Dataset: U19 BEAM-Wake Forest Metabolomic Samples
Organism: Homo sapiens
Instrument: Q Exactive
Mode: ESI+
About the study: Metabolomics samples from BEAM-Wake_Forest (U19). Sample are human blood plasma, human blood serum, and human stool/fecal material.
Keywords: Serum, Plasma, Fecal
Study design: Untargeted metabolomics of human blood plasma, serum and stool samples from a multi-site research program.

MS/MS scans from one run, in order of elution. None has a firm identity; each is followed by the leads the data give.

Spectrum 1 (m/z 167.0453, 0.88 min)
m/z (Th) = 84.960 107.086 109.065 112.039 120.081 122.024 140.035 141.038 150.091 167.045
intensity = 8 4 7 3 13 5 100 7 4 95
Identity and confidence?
Ion C7H7N2O3+, likely [M+H]+ of C7H6N2O3; structure open. Confidence 0.82.
Peaks: m/z 122.024 C6H4NO2+ (CH3NO lost); m/z 140.035 C6H6NO3+ (HCN lost); m/z 167.045 precursor

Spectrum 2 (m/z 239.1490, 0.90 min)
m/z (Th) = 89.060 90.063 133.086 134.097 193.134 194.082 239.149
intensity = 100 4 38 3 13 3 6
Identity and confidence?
[M+H]+ of C10H22O6, probably pentaethylene glycol, OCCOCCOCCOCCOCCO. Class: Organooxygen compounds. Confidence 0.81.
Possible structures for C10H22O6 [M+H]+ (probability): pentaethylene glycol, OCCOCCOCCOCCOCCO: 0.81; other: 0.19
Peaks: m/z 89.060 C4H9O2+; m/z 133.086 C6H13O3+; m/z 239.149 precursor

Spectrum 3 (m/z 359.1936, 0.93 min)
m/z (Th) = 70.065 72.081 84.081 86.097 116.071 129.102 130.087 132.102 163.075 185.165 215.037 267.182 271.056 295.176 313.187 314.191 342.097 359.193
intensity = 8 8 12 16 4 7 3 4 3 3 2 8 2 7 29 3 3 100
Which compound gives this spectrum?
Small ions: 132.102 C6H14NO2+, 130.087 C6H12NO2+, 129.102 C6H13N2O+, 116.071 C5H10NO2+, 86.097 C5H12N+, 84.081 C5H10N+, 72.081 C4H10N+, 70.065 C4H8N+. Commonly read as 86.097 (leucine or isoleucine immonium), 84.081 (lysine or pipecolate immonium), 70.065 (proline immonium), though other structures fit. Ranked ion formulas (unconfirmed): C15H27N4O6+ (83% of fragment height).

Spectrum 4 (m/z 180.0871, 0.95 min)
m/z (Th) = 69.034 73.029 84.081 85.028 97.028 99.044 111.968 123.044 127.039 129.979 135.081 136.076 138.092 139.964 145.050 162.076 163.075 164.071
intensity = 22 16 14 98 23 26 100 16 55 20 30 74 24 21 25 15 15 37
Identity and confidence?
Ion C6H14NO5+, likely [M+NH4]+ of C6H10O5; structure open.

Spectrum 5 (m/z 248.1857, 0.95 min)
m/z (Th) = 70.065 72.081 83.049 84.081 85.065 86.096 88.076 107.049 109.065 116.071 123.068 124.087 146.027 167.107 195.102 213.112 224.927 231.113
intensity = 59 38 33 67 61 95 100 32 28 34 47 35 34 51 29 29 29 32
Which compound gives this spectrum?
Ion C12H26NO4+, likely [M+H]+ of C12H25NO4; structure open. Confidence 0.82.
Peaks: m/z 70.065 C4H8N+; m/z 72.081 C4H10N+; m/z 83.049 C5H7O+; m/z 84.081 C5H10N+; m/z 85.065 C5H9O+; m/z 86.096 C5H12N+; m/z 88.076 C4H10NO+; m/z 107.049 C7H7O+; m/z 109.065 C7H9O+; m/z 116.071 C5H10NO2+; m/z 123.068 C7H9NO+•; m/z 167.107 C10H15O2+ (C2H11NO2 lost)

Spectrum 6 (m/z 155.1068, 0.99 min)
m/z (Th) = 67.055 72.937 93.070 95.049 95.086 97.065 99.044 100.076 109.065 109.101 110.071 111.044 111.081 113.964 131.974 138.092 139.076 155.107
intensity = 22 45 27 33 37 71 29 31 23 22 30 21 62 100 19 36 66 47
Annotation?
Ion C9H15O2+, likely [M+H]+ of C9H14O2; structure open. Confidence 0.96.
Possible structures for C9H14O2 [M+H]+ (probability): 4-methyloct-3-ene-2,7-dione, CC(=O)C=C(C)CCC(C)=O: 0.06; 3-methyloct-3-ene-2,7-dione, CC(=O)CCC=C(C)C(C)=O: 0.06; other: 0.88
Peaks: m/z 67.055 C5H7+ (C4H8O2 lost); m/z 93.070 C7H9+ (C2H6O2 lost); m/z 95.049 C6H7O+ (C3H8O lost); m/z 95.086 C7H11+ (C2H4O2 lost); m/z 97.065 C6H9O+ (C3H6O lost); m/z 99.044 C5H7O2+ (C4H8 lost); m/z 109.065 C7H9O+ (C2H6O lost); m/z 109.101 C8H13+ (CH2O2 lost); m/z 111.044 C6H7O2+ (C3H8 lost); m/z 111.081 C7H11O+ (C2H4O lost); m/z 139.076 C8H11O2+ (CH4 lost); m/z 155.107 precursor

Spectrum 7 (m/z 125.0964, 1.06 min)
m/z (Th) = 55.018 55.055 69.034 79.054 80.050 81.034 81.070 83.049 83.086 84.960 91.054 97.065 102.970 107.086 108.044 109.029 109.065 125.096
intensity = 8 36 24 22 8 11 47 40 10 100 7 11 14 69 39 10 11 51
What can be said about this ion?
Ion C8H13O+, likely [M+H]+ of C8H12O; structure open. Confidence 0.75.
Possible structures for C8H12O [M+H]+ (probability): 3,5-Dimethyl-2-cyclohexen-1-one, CC1=CC(=O)CC(C)C1: 0.04; 3,4-dimethylcyclohex-2-en-1-one, CC1=CC(=O)CCC1C: 0.04; 2,5-dimethylcyclohex-2-en-1-one, CC1=CCC(C)CC1=O: 0.04; other: 0.88
Peaks: m/z 55.018 C3H3O+ (C5H10 lost); m/z 55.055 C4H7+ (C4H6O lost); m/z 69.034 C4H5O+ (C4H8 lost); m/z 79.054 C6H7+ (C2H6O lost); m/z 81.034 C5H5O+ (C3H8 lost); m/z 81.070 C6H9+ (C2H4O lost); m/z 83.049 C5H7O+ (C3H6 lost); m/z 83.086 C6H11+ (C2H2O lost); m/z 91.054 C7H7+ (CH6O lost); m/z 97.065 C6H9O+ (C2H4 lost); m/z 107.086 C8H11+ (H2O lost); m/z 109.065 C7H9O+ (CH4 lost); m/z 125.096 precursor

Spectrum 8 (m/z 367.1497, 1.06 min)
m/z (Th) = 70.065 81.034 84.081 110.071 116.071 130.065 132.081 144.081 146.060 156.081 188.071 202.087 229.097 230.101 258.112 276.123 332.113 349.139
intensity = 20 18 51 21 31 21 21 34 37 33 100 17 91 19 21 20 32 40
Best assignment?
Tentatively 1-beta-D-Glucopyranosyl-L-tryptophan, NC(Cc1cn(C2OC(CO)C(O)C(O)C2O)c2ccccc12)C(=O)O or a related isomer (C17H22N2O7, [M+H]+). Confidence 0.57.
Possible structures for C17H22N2O7 [M+H]+ (probability): 1-beta-D-Glucopyranosyl-L-tryptophan, NC(Cc1cn(C2OC(CO)C(O)C(O)C2O)c2ccccc12)C(=O)O: 0.36; Tryptophan 2-C-mannoside, NC(Cc1c(C2OC(CO)C(O)C(O)C2O)[nH]c2ccccc12)C(=O)O: 0.06; other: 0.58
Peaks: m/z 70.065 C4H8N+; m/z 81.034 C5H5O+; m/z 84.081 C5H10N+; m/z 116.071 C5H10NO2+; m/z 130.065 C9H8N+; m/z 132.081 C9H10N+; m/z 144.081 C10H10N+; m/z 146.060 C9H8NO+; m/z 156.081 C11H10N+; m/z 188.071 C11H10NO2+; m/z 202.087 C12H12NO2+; m/z 229.097 C13H13N2O2+; m/z 258.112 C15H16NO3+; m/z 276.123 C15H18NO4+ (C2H5NO3 lost); m/z 332.113 C17H18NO6+ (H2O + NH3 lost); m/z 349.139 C17H21N2O6+ (H2O lost)

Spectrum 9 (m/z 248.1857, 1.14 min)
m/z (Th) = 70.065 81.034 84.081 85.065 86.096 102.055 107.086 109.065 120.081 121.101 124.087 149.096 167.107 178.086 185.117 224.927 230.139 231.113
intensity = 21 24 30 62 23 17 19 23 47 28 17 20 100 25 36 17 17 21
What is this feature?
Tentative composition C12H26NO4+. Confidence 0.83.
Possible structures for C12H22O4 [M+NH4]+ (probability): 10-ethoxy-10-oxodecanoic acid, CCOC(=O)CCCCCCCCC(=O)O: 0.15; CCOC(=O)C1C(C)(O)CCC(O)C1(C)C: 0.04; other: 0.81
Peaks: m/z 70.065 C4H8N+; m/z 81.034 C5H5O+; m/z 84.081 C5H10N+; m/z 85.065 C5H9O+; m/z 86.096 C5H12N+; m/z 102.055 C4H8NO2+; m/z 107.086 C8H11+; m/z 109.065 C7H9O+; m/z 120.081 C8H10N+; m/z 121.101 C9H13+; m/z 149.096 C10H13O+ (C2H13NO3 lost); m/z 167.107 C10H15O2+ (C2H11NO2 lost); m/z 185.117 C10H17O3+ (C2H9NO lost)

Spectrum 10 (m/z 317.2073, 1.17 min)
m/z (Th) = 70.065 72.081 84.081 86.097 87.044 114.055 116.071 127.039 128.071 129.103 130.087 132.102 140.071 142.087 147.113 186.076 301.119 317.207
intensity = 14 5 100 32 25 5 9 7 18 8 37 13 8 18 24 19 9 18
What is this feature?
Ion C15H29N2O5+, likely [M+H]+ of C15H28N2O5; structure open. Class: Carboxylic acids and derivatives. Confidence 0.78.
Possible structures for C15H28N2O5 [M+H]+ (probability): 9-[[(5S)-5-amino-5-carboxypentyl]amino]-9-oxononanoic acid, NC(CCCCNC(=O)CCCCCCCC(=O)O)C(=O)O: 0.13; 9-[[(1S)-5-amino-1-carboxypentyl]amino]-9-oxononanoic acid, NCCCCC(NC(=O)CCCCCCCC(=O)O)C(=O)O (in silico): 0.04; other: 0.83
Peaks: m/z 70.065 C4H8N+; m/z 72.081 C4H10N+; m/z 84.081 C5H10N+; m/z 86.097 C5H12N+; m/z 87.044 C4H7O2+; m/z 114.055 C5H8NO2+; m/z 116.071 C5H10NO2+; m/z 127.039 C6H7O3+; m/z 128.071 C6H10NO2+; m/z 129.103 C6H13N2O+; m/z 130.087 C6H12NO2+; m/z 132.102 C6H14NO2+; m/z 140.071 C7H10NO2+; m/z 142.087 C7H12NO2+; m/z 147.113 C6H15N2O2+; m/z 186.076 C8H12NO4+; m/z 317.207 precursor

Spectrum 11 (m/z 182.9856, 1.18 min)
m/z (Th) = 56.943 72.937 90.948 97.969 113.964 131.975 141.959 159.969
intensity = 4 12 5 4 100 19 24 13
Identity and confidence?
Reads as inorganic or metal-containing ion. Confidence 0.80.

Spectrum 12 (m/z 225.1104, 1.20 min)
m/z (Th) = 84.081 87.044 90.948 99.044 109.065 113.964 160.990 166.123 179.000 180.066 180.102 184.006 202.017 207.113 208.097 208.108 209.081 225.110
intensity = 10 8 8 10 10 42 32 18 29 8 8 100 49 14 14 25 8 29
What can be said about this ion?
Tentative composition C10H18NaO4+. This scan alone may not settle the call. Much of the strong signal is not assigned to this ion.

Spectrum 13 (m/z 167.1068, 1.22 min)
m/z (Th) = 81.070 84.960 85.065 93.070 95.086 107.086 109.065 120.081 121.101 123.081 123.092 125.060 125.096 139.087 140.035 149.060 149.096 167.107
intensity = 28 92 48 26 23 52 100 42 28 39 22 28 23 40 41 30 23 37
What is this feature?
Mass differences fit H2O to 149.096, C3H6 to 125.060, CH2O2 to 121.101, C2H4O2 to 107.086. Small ions: 149.096 C10H13O+, 139.087 C7H11N2O+, 125.096 C8H13O+, 125.060 C7H9O2+, 123.092 C7H11N2+, 123.081 C8H11O+, 121.101 C9H13+, 120.081 C8H10N+, 109.065 C7H9O+, 107.086 C8H11+, 95.086 C7H11+, 93.070 C7H9+, 85.065 C5H9O+, 81.070 C6H9+. Commonly read as 120.081 (phenylalanine immonium), though other structures fit.

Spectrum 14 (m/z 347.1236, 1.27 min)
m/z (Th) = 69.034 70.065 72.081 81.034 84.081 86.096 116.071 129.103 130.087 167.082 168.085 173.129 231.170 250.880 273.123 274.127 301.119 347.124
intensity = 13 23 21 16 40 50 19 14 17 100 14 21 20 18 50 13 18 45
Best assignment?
Tentative composition C17H19N2O6+. Confidence 0.57.
Peaks: m/z 69.034 C4H5O+; m/z 70.065 C4H8N+; m/z 72.081 C4H10N+; m/z 81.034 C5H5O+; m/z 84.081 C5H10N+; m/z 86.096 C5H12N+; m/z 116.071 C5H10NO2+; m/z 129.103 C6H13N2O+; m/z 130.087 C6H12NO2+; m/z 167.082 C8H11N2O2+; m/z 273.123 C15H17N2O3+ (C2H2O3 lost); m/z 301.119 C16H17N2O4+ (CH2O2 lost); m/z 347.124 precursor

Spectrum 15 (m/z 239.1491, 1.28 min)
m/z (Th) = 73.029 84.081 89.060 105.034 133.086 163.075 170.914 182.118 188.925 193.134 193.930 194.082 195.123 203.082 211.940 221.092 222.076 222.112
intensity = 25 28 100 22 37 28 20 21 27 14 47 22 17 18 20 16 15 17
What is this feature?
Small ions: 133.086 C6H13O3+, 89.060 C4H9O2+, 84.081 C5H10N+. Commonly read as 133.086 (polyethylene glycol unit), 89.060 (polyethylene glycol unit), 84.081 (lysine or pipecolate immonium), though other structures fit.

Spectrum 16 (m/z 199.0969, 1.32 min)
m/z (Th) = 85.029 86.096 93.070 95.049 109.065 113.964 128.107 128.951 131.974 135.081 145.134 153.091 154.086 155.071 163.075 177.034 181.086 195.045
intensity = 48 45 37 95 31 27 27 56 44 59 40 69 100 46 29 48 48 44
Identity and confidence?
Mass differences fit H2O to 181.086, 2 H2O to 163.075, CH2O2 to 153.091, CH2O2 + H2O to 135.081. Small ions: 155.071 C8H11O3+, 154.086 C8H12NO2+, 135.081 C9H11O+, 109.065 C7H9O+, 95.049 C6H7O+, 93.070 C7H9+, 85.029 C4H5O2+.

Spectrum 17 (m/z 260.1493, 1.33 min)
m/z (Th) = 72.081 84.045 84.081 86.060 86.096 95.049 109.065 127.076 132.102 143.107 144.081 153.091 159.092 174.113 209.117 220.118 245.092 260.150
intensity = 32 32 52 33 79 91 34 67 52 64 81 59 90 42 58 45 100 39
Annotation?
Tentative composition C12H22NO5+. Confidence 0.59.
Peaks: m/z 72.081 C4H10N+; m/z 84.045 C4H6NO+; m/z 84.081 C5H10N+; m/z 86.060 C4H8NO+; m/z 86.096 C5H12N+; m/z 95.049 C6H7O+; m/z 109.065 C7H9O+; m/z 127.076 C7H11O2+; m/z 132.102 C6H14NO2+; m/z 143.107 C8H15O2+; m/z 144.081 C10H10N+; m/z 153.091 C9H13O2+; m/z 174.113 C8H16NO3+ (C4H6O2 lost); m/z 220.118 C9H18NO5+ (C3H4 lost); m/z 260.150 precursor

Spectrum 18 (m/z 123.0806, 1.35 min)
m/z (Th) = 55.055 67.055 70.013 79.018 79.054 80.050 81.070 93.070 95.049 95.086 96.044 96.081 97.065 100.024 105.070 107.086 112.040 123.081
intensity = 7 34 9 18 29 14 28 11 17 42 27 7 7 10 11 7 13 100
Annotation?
Ion C8H11O+, likely [M+H]+ of C8H10O; structure open. Confidence 0.83.
Peaks: m/z 55.055 C4H7+ (C4H4O lost); m/z 67.055 C5H7+ (C3H4O lost); m/z 79.018 C5H3O+ (C3H8 lost); m/z 79.054 C6H7+ (C2H4O lost); m/z 81.070 C6H9+ (C2H2O lost); m/z 93.070 C7H9+ (CH2O lost); m/z 95.049 C6H7O+ (C2H4 lost); m/z 95.086 C7H11+ (CO lost); m/z 97.065 C6H9O+ (C2H2 lost); m/z 105.070 C8H9+ (H2O lost); m/z 123.081 precursor

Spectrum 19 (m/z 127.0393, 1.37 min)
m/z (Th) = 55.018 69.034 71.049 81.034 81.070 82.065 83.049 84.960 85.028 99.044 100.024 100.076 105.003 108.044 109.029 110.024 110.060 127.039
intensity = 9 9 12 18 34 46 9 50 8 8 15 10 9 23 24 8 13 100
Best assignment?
Tentative composition C6H7O3+. This scan alone may not settle the call.

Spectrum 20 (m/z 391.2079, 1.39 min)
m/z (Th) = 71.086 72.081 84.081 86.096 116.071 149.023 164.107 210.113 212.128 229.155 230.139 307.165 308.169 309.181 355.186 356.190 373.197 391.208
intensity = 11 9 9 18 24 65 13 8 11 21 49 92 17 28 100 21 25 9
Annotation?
Ion C17H31N2O8+, likely [M+H]+ of C17H30N2O8; structure open. Class: Carboxylic acids and derivatives. This scan alone may not settle the call. Confidence 0.89.
Possible structures for C17H30N2O8 [M+H]+ (probability): CC(C)CC(NCC(=O)C(O)C(O)C(O)CO)C(=O)N1CCCC1C(=O)O (in silico): 0.12; other: 0.88
Peaks: m/z 71.086 C5H11+; m/z 72.081 C4H10N+; m/z 84.081 C5H10N+; m/z 86.096 C5H12N+; m/z 116.071 C5H10NO2+; m/z 149.023 C8H5O3+; m/z 164.107 C10H14NO+; m/z 210.113 C11H16NO3+; m/z 212.128 C11H18NO3+; m/z 229.155 C11H21N2O3+; m/z 230.139 C11H20NO4+; m/z 307.165 C16H23N2O4+ (CH8O4 lost); m/z 309.181 C16H25N2O4+ (CH6O4 lost); m/z 355.186 C17H27N2O6+ (2 H2O lost); m/z 373.197 C17H29N2O7+ (H2O lost); m/z 391.208 precursor

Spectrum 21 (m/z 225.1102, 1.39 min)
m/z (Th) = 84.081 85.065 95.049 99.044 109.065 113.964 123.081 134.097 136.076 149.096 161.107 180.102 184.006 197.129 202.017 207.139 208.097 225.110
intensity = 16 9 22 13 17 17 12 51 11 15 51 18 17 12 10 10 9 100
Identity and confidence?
Small ions: 161.107 C10H13N2+, 134.097 C9H12N+, 99.044 C5H7O2+, 95.049 C6H7O+, 85.065 C5H9O+, 84.081 C5H10N+. Commonly read as 84.081 (lysine or pipecolate immonium), though other structures fit.

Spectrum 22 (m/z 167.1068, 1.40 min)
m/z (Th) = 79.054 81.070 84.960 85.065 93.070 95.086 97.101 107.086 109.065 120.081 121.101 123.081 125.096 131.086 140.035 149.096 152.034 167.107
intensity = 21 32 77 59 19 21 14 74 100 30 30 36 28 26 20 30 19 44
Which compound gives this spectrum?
Mass differences fit H2O to 149.096, C2H2O to 125.096, CH2O2 to 121.101, C2H4O2 to 107.086. Small ions: 149.096 C10H13O+, 125.096 C8H13O+, 123.081 C8H11O+, 121.101 C9H13+, 120.081 C8H10N+, 109.065 C7H9O+, 107.086 C8H11+, 97.101 C7H13+, 95.086 C7H11+, 93.070 C7H9+, 85.065 C5H9O+, 81.070 C6H9+, 79.054 C6H7+. Commonly read as 120.081 (phenylalanine immonium), though other structures fit.

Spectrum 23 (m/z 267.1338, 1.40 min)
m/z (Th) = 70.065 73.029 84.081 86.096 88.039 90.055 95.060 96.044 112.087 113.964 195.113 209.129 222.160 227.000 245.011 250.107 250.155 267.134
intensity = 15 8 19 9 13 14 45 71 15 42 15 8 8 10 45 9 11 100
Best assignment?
Tentative composition C13H19N2O4+. Confidence 0.81.
Peaks: m/z 70.065 C4H8N+; m/z 73.029 C3H5O2+; m/z 84.081 C5H10N+; m/z 86.096 C5H12N+; m/z 88.039 C3H6NO2+; m/z 90.055 C3H8NO2+; m/z 95.060 C5H7N2+; m/z 96.044 C5H6NO+; m/z 195.113 C10H15N2O2+ (C3H4O2 lost); m/z 209.129 C11H17N2O2+ (C2H2O2 lost); m/z 250.107 C13H16NO4+ (NH3 lost); m/z 267.134 precursor

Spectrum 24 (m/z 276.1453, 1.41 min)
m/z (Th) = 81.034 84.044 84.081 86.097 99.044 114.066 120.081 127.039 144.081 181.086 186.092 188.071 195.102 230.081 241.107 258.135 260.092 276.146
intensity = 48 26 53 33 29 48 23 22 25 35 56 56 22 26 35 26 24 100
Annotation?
Mass differences fit H2O to 258.135. Ranked ion formulas (unconfirmed): C13H18N5O2+ (72% of fragment height). The first would be C13H17N5O2 as [M+H]+. If C13H18N5O2+: assigned ions: 258.135 C13H16N5O+, 188.071 C11H10NO2+, 144.081 C10H10N+, 120.081 C8H10N+, 114.066 C4H8N3O+, 99.044 C5H7O2+, 86.097 C5H12N+, 84.081 C5H10N+, 84.044 C4H6NO+, 81.034 C5H5O+.

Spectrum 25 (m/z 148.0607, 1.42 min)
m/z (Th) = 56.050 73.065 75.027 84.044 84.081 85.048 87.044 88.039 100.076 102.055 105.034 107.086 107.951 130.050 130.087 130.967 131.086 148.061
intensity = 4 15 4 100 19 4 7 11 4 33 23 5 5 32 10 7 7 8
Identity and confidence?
[M+H]+ of C5H9NO4, probably glutamic acid, NC(CCC(=O)O)C(=O)O. Confidence 0.89.
Possible structures for C5H9NO4 [M+H]+ (probability): glutamic acid, NC(CCC(=O)O)C(=O)O: 0.89; other: 0.11
Peaks: m/z 73.065 C4H9O+ (CHNO3 lost); m/z 84.044 C4H6NO+ (CH2O2 + H2O lost); m/z 87.044 C4H7O2+ (CH3NO2 lost); m/z 88.039 C3H6NO2+ (C2H4O2 lost); m/z 102.055 C4H8NO2+ (CH2O2 lost); m/z 130.050 C5H8NO3+ (H2O lost); m/z 148.061 precursor
